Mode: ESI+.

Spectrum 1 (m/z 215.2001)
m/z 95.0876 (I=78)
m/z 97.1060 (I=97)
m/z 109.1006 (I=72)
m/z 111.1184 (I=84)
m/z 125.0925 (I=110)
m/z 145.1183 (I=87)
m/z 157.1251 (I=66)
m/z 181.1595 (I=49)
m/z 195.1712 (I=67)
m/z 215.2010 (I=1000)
Assigned ions: 181.1595 C12H21O+, 109.1006 C8H13+. Ion formula probably C13H27O2+. Observed at 394 s.

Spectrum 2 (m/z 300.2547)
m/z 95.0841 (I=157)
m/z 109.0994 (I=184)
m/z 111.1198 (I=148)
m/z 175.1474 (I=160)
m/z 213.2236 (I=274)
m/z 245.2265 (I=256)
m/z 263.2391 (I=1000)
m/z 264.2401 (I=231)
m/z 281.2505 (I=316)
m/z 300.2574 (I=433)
Ion formula probably C17H34NO3+. A better scan would help confirm this. Much of the strong signal is not assigned to this ion. Observed at 391 s.

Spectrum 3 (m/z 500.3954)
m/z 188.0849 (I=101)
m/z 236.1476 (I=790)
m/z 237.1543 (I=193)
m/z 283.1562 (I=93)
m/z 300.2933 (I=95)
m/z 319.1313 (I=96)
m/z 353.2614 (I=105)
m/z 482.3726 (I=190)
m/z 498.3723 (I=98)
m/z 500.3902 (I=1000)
Ion formula probably C28H54NO6+. Observed at 381 s.

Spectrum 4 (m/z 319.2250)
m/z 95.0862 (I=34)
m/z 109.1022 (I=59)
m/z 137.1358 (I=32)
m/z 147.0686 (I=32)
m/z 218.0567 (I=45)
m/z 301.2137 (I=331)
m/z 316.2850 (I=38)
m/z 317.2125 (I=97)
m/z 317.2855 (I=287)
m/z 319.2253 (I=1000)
Mass differences fit H2O to 301.2137. Fragment formulas: 109.1022 C8H13+, 95.0862 C7H11+. Ion formula probably C20H31O3+. Observed at 378 s.

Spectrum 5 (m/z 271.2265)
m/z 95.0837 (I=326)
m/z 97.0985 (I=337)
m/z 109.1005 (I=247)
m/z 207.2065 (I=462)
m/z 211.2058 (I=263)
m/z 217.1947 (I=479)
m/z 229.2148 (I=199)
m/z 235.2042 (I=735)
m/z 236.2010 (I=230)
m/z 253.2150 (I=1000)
Mass differences fit H2O to 253.2150, 3 H2O to 217.1947, C2H4O2 to 211.2058. Likely formula C16H30O3 ([M+H]+, ion C16H31O3+). Observed at 375 s.

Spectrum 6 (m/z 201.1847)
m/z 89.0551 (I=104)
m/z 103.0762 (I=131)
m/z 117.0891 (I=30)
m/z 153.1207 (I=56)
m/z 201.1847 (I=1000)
The ion is C12H25O2+. A better scan would help confirm this. Observed at 379 s.

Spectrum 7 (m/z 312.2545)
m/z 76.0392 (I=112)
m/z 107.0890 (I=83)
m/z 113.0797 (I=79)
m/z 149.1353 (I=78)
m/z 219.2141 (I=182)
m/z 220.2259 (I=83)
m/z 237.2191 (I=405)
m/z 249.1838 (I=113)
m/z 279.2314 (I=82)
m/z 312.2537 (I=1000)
Main product ions: 249.1838 C16H25O2+, 76.0392 C2H6NO2+. Ion formula probably C18H34NO3+. Observed at 383 s.

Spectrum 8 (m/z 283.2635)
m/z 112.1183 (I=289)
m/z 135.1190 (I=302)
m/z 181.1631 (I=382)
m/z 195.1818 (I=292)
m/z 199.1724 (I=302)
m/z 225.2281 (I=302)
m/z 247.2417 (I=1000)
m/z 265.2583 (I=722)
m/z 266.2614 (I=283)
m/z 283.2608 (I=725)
Mass differences fit 2 H2O to 247.2417. The ion is C18H35O2+. Much of the strong signal is not assigned to this ion. Observed at 392 s.

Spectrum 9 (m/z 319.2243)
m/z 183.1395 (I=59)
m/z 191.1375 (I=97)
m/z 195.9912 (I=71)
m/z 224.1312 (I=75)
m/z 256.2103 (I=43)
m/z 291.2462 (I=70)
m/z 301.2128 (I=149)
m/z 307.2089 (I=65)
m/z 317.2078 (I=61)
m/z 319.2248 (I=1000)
Mass differences fit H2O to 301.2128. Ion formula probably C20H31O3+. A better scan would help confirm this. Observed at 384 s.

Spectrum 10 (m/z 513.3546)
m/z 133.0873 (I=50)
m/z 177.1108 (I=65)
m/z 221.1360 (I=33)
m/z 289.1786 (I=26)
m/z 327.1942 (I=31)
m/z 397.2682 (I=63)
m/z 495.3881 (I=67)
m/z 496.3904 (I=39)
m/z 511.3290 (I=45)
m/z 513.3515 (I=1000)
Unassigned. Observed at 397 s.

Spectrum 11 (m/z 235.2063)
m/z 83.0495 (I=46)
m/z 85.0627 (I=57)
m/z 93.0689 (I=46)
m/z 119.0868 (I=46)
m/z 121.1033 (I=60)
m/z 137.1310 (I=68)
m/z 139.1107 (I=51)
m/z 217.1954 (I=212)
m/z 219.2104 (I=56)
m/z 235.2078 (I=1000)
Mass differences fit H2O to 217.1954. Assigned ions: 217.1954 C16H25+, 139.1107 C9H15O+, 119.0868 C9H11+, 93.0689 C7H9+, 83.0495 C5H7O+. Ion formula probably C16H27O+. Observed at 405 s.

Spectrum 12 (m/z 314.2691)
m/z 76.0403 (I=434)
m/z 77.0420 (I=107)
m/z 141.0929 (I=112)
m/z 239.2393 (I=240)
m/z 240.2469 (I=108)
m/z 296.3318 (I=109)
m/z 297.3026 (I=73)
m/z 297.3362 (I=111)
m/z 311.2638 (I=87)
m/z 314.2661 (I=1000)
Mass differences fit C2H5NO2 to 239.2393. [M+H]+ of C18H35NO3; a weak lead is N-palmitoylglycine, CCCCCCCCCCCCCCCC(=O)NCC(=O)O or something close to it. Observed at 405 s.

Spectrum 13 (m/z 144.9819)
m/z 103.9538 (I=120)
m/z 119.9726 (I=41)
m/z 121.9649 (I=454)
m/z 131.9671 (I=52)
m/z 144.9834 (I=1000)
Ion formula probably C5H2N2NaS+. A better scan would help confirm this. Observed at 382 s.

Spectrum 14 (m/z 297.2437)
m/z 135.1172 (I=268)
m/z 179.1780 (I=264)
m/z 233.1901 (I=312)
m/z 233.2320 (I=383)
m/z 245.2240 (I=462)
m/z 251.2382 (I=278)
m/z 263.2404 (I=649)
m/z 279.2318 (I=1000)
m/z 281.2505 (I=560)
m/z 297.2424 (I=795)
Mass differences fit CH2O2 to 251.2382. Main product ions: 279.2318 C18H31O2+, 233.1901 C16H25O+. Ion formula probably C18H33O3+. Observed at 391 s.

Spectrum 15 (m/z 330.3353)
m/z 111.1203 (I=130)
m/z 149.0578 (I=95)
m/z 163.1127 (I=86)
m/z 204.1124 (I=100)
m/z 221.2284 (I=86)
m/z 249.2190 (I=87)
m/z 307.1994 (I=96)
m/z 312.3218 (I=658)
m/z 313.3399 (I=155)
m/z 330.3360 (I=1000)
Ion formula probably C20H44NO2+. Observed at 382 s.

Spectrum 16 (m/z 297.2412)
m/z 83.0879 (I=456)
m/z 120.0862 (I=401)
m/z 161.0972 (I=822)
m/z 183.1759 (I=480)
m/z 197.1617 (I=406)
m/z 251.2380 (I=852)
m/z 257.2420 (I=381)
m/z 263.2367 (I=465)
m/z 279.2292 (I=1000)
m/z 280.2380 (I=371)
Mass differences fit CH2O2 to 251.2380. Observed at 388 s.

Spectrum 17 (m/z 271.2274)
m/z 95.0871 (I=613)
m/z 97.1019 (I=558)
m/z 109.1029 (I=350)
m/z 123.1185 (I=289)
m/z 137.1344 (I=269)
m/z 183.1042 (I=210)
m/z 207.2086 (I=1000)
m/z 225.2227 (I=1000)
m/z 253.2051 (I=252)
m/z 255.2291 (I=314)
Mass differences fit CH2O2 to 225.2227. The ion is C16H31O3+. A better scan would help confirm this. Much of the strong signal is not assigned to this ion. Observed at 390 s.

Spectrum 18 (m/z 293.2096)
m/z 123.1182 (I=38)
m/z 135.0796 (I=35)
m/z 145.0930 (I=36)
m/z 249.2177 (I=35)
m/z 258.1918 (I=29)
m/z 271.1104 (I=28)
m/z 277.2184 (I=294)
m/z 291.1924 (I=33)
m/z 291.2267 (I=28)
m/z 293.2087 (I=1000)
The ion is C16H30NaO3+. This ion alone may not settle the call. Observed at 373 s.

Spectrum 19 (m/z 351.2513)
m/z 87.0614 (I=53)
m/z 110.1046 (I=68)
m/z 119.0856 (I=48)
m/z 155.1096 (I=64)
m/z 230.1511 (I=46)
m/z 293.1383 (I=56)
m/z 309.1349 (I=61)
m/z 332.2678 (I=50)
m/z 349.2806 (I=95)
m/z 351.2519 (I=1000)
The ion is C19H36NaO4+. This ion alone may not settle the call. Observed at 404 s.

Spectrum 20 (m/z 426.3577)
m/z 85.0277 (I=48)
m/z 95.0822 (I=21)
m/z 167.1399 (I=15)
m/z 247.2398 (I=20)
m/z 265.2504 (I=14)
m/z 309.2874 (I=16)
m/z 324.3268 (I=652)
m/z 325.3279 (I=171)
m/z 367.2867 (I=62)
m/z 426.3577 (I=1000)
Ion formula probably C25H48NO4+. A better scan would help confirm this. Observed at 389 s.

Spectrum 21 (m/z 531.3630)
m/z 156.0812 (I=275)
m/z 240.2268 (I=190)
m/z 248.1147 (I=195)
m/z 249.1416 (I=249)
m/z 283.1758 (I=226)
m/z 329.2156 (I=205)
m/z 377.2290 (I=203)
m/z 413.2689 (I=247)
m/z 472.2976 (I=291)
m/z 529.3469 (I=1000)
Low-mass fragments fit 156.0812 C11H10N+. Observed at 382 s.

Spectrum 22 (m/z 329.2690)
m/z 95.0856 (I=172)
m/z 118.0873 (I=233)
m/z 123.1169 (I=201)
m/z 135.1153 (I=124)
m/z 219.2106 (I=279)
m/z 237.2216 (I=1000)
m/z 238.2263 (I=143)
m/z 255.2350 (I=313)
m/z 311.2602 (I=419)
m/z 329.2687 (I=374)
Mass differences fit H2O to 311.2602. Main product ions: 311.2602 C19H35O3+, 237.2216 C16H29O+, 219.2106 C16H27+, 123.1169 C9H15+, 95.0856 C7H11+. Tentatively the lipid MG 16:1 (C19H36O4, [M+H]+). Observed at 403 s.

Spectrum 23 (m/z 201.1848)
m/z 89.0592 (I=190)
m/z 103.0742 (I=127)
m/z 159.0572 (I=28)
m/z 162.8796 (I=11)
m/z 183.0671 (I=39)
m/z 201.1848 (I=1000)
Likely formula C12H24O2 ([M+H]+, ion C12H25O2+). Observed at 377 s.

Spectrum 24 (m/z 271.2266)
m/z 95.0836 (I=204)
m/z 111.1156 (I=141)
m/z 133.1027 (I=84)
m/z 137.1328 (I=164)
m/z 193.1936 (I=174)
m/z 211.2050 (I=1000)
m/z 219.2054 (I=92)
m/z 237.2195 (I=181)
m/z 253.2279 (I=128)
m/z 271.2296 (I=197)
Mass differences fit C2H4O2 to 211.2050. Fragment formulas: 211.2050 C14H27O+, 193.1936 C14H25+, 137.1328 C10H17+, 111.1156 C8H15+. Likely formula C16H30O3 ([M+H]+, ion C16H31O3+). Observed at 396 s.

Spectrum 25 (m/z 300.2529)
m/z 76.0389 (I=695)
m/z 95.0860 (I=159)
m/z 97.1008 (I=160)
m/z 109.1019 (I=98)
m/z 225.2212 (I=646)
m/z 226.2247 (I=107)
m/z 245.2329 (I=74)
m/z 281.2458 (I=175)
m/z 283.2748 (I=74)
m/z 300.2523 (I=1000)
Mass differences fit C2H5NO2 to 225.2212. Fragment formulas: 225.2212 C15H29O+, 109.1019 C8H13+, 97.1008 C7H13+, 95.0860 C7H11+, 76.0389 C2H6NO2+. Likely Gly-C15:0, CCCCCCCCCCCCCCC(=O)NCC(=O)O or a close isomer (C17H33NO3, [M+H]+). Likely class: Carboxylic acids and derivatives. Observed at 387 s.
Ranked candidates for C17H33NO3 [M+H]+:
0.43 Gly-C15:0, CCCCCCCCCCCCCCC(=O)NCC(=O)O
0.57 not listed

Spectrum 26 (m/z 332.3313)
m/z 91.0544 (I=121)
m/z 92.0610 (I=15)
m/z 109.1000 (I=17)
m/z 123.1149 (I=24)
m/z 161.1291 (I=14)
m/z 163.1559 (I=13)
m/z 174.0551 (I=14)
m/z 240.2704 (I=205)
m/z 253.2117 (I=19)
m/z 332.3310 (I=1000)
Assigned ions: 240.2704 C16H34N+, 91.0544 C7H7+. [M]+ of C23H42N; a weak lead is Benzyl-dimethyl-tetradecylammonium, CCCCCCCCCCCCCC[N+](C)(C)Cc1ccccc1 or something close to it. Likely class: Benzene and substituted derivatives. Observed at 388 s.
Ranked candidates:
0.61 Benzyl-dimethyl-tetradecylammonium, CCCCCCCCCCCCCC[N+](C)(C)Cc1ccccc1 as [M]+
0.05 N-benzyl-14-methylpentadecan-1-amine, CC(C)CCCCCCCCCCCCCNCc1ccccc1 as [M+H]+
0.03 N-benzylhexadecan-1-amine, CCCCCCCCCCCCCCCCNCc1ccccc1 as [M+H]+
0.31 not listed

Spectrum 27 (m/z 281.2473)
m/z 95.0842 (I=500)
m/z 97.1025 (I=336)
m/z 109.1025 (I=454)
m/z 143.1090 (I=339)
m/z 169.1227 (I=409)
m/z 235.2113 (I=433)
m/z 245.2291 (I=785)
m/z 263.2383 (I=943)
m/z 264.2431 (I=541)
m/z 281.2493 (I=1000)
Mass differences fit H2O to 263.2383. Assigned ions: 263.2383 C18H31O+, 169.1227 C10H17O2+, 109.1025 C8H13+, 97.1025 C7H13+, 95.0842 C7H11+. The ion is C18H33O2+. Observed at 406 s.

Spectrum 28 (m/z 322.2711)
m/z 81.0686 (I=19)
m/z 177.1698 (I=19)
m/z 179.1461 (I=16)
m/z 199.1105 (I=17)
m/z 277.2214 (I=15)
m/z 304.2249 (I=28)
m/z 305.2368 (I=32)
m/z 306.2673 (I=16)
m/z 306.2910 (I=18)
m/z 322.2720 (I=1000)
Ion formula probably C20H36NO2+. A better scan would help confirm this. Observed at 406 s.

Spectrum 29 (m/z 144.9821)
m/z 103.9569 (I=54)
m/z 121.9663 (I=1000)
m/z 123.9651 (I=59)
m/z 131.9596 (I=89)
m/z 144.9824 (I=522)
Likely inorganic or metal-containing ion. Observed at 397 s.

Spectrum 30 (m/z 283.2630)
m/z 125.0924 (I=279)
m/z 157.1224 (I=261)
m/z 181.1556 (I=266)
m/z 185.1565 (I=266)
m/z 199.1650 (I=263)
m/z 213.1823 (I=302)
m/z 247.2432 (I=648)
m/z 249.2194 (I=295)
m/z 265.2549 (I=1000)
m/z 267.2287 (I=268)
Mass differences fit 2 H2O to 247.2432. Observed at 388 s.

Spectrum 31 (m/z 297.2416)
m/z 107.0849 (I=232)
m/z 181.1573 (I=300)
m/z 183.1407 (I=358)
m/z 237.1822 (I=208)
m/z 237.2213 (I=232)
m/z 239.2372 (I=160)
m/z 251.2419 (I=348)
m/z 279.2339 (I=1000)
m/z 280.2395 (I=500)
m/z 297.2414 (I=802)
Mass differences fit C2H4O2 to 237.2213. Main product ions: 279.2339 C18H31O2+, 237.2213 C16H29O+, 181.1573 C12H21O+, 107.0849 C8H11+. The ion is C18H33O3+. Observed at 386 s.

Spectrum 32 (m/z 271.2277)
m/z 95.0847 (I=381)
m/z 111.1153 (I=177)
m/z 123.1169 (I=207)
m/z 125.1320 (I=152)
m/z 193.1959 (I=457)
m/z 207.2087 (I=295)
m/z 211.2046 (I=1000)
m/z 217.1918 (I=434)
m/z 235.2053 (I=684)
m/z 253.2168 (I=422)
Mass differences fit H2O to 253.2168. Fragment formulas: 253.2168 C16H29O2+, 235.2053 C16H27O+, 211.2046 C14H27O+, 193.1959 C14H25+, 123.1169 C9H15+, 95.0847 C7H11+. Likely formula C16H30O3 ([M+H]+, ion C16H31O3+). Observed at 377 s.
Ranked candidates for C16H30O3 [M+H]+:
0.08 2-(5-decyloxolan-2-yl)acetic acid, CCCCCCCCCCC1CCC(CC(=O)O)O1
0.04 4-hydroxy-6-undecyltetrahydro-2h-pyran-2-one, CCCCCCCCCCCC1CC(O)CC(=O)O1
0.88 not listed

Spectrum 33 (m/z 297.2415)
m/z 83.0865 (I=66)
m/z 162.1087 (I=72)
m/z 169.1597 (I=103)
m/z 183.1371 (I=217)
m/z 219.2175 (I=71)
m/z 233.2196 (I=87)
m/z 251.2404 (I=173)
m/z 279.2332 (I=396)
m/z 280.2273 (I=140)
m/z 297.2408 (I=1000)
Mass differences fit H2O to 279.2332. Assigned ions: 279.2332 C18H31O2+, 183.1371 C11H19O2+, 169.1597 C11H21O+, 83.0865 C6H11+. The ion is C18H33O3+. Observed at 385 s.

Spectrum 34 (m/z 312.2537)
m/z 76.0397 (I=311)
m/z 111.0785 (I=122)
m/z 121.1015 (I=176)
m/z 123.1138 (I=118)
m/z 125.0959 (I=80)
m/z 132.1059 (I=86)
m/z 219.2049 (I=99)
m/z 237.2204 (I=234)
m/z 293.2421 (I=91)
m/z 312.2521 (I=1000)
Assigned ions: 237.2204 C16H29O+, 76.0397 C2H6NO2+. The ion is C18H34NO3+. Observed at 385 s.

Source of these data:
Species: Homo sapiens
Mass spectrometer: maXis
Preparation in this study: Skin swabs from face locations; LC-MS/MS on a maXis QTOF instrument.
This injection: treatment: Colgate facial cleanser; material: facial skin swab; time: day 14, 4 hours after use
Project: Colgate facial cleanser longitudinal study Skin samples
